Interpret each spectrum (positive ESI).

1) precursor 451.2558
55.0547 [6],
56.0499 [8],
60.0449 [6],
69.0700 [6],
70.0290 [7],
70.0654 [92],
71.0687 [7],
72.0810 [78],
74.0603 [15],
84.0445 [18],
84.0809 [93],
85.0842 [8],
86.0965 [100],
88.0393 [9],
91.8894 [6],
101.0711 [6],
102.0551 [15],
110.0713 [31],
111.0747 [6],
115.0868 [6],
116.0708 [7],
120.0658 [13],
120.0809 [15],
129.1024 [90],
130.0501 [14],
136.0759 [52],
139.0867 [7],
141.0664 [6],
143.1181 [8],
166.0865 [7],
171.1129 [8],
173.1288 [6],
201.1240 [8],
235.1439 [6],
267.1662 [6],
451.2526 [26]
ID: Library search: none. Tentative formulas, best first: C22H35N4O6+ (score 0.25, explains 97%). Fragments with one fitting formula: 136.0759 C8H10NO+, 129.1024 C6H13N2O+, 110.0713 C5H8N3+, 86.0965 C5H12N+, 84.0809 C5H10N+, 84.0445 C4H6NO+, 72.0810 C4H10N+, 70.0654 C4H8N+. Often a marker: 136.0759 (tyrosine immonium), 110.0713 (histidine immonium), 86.0965 (leucine or isoleucine immonium); isomers are possible. RT 2.0 min.

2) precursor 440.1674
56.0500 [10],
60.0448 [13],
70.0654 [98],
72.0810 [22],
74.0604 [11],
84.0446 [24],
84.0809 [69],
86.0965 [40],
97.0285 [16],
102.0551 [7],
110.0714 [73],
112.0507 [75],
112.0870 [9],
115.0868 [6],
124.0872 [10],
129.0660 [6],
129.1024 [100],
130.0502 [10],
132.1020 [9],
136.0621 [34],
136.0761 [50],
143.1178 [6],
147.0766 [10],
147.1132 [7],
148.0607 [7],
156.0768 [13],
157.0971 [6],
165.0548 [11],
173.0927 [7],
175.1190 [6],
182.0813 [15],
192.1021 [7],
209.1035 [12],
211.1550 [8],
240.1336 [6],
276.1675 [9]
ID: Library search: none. Tentative formulas, best first: C19H26N3O9+ (score 0.21, explains 91%). Fragments with one fitting formula: 136.0761 C8H10NO+, 136.0621 C5H6N5+, 129.1024 C6H13N2O+, 112.0507 C4H6N3O+, 110.0714 C5H8N3+, 86.0965 C5H12N+, 84.0809 C5H10N+, 70.0654 C4H8N+. Often a marker: 136.0761 (tyrosine immonium), 136.0621 (protonated adenine), 110.0714 (histidine immonium); isomers are possible. RT 0.4 min.

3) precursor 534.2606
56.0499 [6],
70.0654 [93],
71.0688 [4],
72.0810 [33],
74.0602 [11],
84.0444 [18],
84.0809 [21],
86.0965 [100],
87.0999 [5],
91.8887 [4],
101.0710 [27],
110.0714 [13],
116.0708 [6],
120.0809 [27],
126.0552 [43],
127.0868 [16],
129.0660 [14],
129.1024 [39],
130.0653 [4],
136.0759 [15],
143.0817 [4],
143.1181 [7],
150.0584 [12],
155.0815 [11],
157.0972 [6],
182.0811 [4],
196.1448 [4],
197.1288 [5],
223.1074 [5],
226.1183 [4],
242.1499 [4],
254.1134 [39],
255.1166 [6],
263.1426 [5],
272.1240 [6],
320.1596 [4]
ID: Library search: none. Tentative formulas, best first: C30H36N3O6+ (score 0.41, explains 96%). Fragments with one fitting formula: 129.1024 C6H13N2O+, 126.0552 C6H8NO2+, 120.0809 C8H10N+, 101.0710 C4H9N2O+, 86.0965 C5H12N+, 84.0809 C5H10N+, 72.0810 C4H10N+, 70.0654 C4H8N+. Often a marker: 120.0809 (phenylalanine immonium), 86.0965 (leucine or isoleucine immonium), 84.0809 (lysine or pipecolate immonium); isomers are possible. RT 2.7 min.

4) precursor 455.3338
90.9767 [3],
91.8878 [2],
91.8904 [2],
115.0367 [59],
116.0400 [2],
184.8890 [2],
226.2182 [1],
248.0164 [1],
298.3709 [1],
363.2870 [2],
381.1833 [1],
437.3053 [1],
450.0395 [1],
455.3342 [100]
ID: Likely formula C24H48O6 ([M+Na]+, ion C24H48NaO6+). A better scan would help confirm this. (p = 0.88). RT 5.9 min.

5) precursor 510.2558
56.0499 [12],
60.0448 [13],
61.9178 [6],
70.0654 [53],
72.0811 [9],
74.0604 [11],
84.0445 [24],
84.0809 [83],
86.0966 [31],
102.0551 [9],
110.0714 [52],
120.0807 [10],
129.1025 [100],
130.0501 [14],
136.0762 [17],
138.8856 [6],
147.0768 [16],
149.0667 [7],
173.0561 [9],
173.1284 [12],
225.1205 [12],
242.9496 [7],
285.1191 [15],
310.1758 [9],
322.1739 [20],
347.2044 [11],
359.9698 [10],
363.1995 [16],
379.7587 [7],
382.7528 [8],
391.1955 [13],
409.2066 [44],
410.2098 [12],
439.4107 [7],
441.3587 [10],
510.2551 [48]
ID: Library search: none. Formula: undetermined. Fragments with one fitting formula: 147.0768 C5H11N2O3+, 136.0762 C8H10NO+, 129.1025 C6H13N2O+, 110.0714 C5H8N3+, 86.0966 C5H12N+, 84.0809 C5H10N+, 84.0445 C4H6NO+, 70.0654 C4H8N+. Often a marker: 136.0762 (tyrosine immonium), 110.0714 (histidine immonium), 86.0966 (leucine or isoleucine immonium); isomers are possible. RT 0.7 min.

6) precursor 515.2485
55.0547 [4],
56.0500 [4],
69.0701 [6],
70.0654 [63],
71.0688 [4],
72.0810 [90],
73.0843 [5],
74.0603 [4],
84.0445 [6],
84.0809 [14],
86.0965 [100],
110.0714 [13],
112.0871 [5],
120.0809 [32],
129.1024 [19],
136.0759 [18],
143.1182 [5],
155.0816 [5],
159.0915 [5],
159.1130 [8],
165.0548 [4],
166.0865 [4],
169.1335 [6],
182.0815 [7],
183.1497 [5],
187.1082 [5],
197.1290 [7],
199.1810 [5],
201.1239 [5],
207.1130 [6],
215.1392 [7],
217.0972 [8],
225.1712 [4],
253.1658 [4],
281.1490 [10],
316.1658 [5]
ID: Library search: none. Formula: undetermined. Fragments with one fitting formula: 136.0759 C8H10NO+, 129.1024 C6H13N2O+, 120.0809 C8H10N+, 110.0714 C5H8N3+, 86.0965 C5H12N+, 84.0809 C5H10N+, 72.0810 C4H10N+, 70.0654 C4H8N+. Often a marker: 136.0759 (tyrosine immonium), 120.0809 (phenylalanine immonium), 86.0965 (leucine or isoleucine immonium); isomers are possible. RT 2.7 min.

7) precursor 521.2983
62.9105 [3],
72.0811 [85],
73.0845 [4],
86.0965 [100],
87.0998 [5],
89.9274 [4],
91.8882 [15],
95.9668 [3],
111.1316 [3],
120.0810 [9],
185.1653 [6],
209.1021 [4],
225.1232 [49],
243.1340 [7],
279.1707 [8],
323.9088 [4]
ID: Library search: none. Formula: undetermined. Fragments with one fitting formula: 120.0810 C8H10N+, 86.0965 C5H12N+, 72.0811 C4H10N+. Often a marker: 86.0965 (leucine or isoleucine immonium); isomers are possible. RT 3.4 min.

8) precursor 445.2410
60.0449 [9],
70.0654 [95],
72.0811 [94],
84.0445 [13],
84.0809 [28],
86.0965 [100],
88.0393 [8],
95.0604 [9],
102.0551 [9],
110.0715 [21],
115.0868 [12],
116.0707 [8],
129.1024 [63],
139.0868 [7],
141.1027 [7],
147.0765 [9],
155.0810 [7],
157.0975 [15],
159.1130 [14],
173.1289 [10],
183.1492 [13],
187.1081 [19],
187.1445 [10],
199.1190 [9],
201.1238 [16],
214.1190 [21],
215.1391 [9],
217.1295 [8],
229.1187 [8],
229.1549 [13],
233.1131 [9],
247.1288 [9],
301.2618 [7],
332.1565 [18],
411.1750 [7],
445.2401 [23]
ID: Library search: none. Tentative formulas, best first: C18H33N6O7+ (score 0.13, explains 100%). Fragments with one fitting formula: 159.1130 C7H15N2O2+, 157.0975 C7H13N2O2+, 129.1024 C6H13N2O+, 110.0715 C5H8N3+, 86.0965 C5H12N+, 84.0809 C5H10N+, 72.0811 C4H10N+, 70.0654 C4H8N+. Often a marker: 110.0715 (histidine immonium), 86.0965 (leucine or isoleucine immonium), 84.0809 (lysine or pipecolate immonium); isomers are possible. RT 1.7 min.

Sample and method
Organism: Clostridium scindens
Instrument: Q Exactive
Preparation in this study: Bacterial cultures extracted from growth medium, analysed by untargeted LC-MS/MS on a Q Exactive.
Material: bacterial culture
Strain: G000154505 | Clostridium scindens ATCC 35704
Time: 72 h
Treatment: no bile acids (control)
Data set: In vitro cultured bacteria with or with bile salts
Keywords: Bile acids, Mono-culture
